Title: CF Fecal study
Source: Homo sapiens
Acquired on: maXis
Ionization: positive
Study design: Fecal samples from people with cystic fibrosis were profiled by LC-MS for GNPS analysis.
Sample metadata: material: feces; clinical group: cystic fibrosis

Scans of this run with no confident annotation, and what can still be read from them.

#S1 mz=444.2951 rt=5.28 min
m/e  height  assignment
107.085  3  C8H11+
111.082  3
130.050  37  C5H8NO3+
131.051  3
133.066  4
141.128  6  C9H17O+
148.060  13  C5H10NO4+
163.113  2
165.116  2
167.086  2  C13H11+
183.138  3  C11H19O2+
189.112  3  C9H17O4+
255.207  2
279.231  12  C18H31O2+
297.241  7  C18H33O3+
383.331  3
398.290  6  C22H40NO5+ (CH2O2 lost)
399.285  3
411.294  3
426.282  5
427.285  2
444.294  100  precursor
Assignment: [M+H]+ of C23H41NO7; a weak lead is 2-(17-carboxyheptadecanoylamino)pentanedioic acid, O=C(O)CCCCCCCCCCCCCCCCC(=O)NC(CCC(=O)O)C(=O)O or something close to it.
Possible structures for C23H41NO7 [M+H]+ (probability): 2-(17-carboxyheptadecanoylamino)pentanedioic acid, O=C(O)CCCCCCCCCCCCCCCCC(=O)NC(CCC(=O)O)C(=O)O, p=0.57; CC(C)(C)OC(=O)CCCCCCCCCCCCC(=O)NC(CCC(=O)O)C(=O)O, p=0.07; other, p=0.36

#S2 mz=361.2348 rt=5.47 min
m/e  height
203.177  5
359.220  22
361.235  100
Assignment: Ion formula probably C20H34NaO4+. Another ion of the same compound would help confirm this.

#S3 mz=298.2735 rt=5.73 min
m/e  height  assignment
97.066  7
109.101  9  C8H13+
121.097  7
123.120  5
135.119  9
151.149  5  C11H19+
247.244  9
250.251  9
257.245  9
262.252  7  C18H32N+ (2 H2O lost)
265.256  6
273.164  7
279.229  9
280.264  100  C18H34NO+ (H2O lost)
281.267  29
Assignment: Ion formula probably C18H36NO2+. Another ion of the same compound would help confirm this.
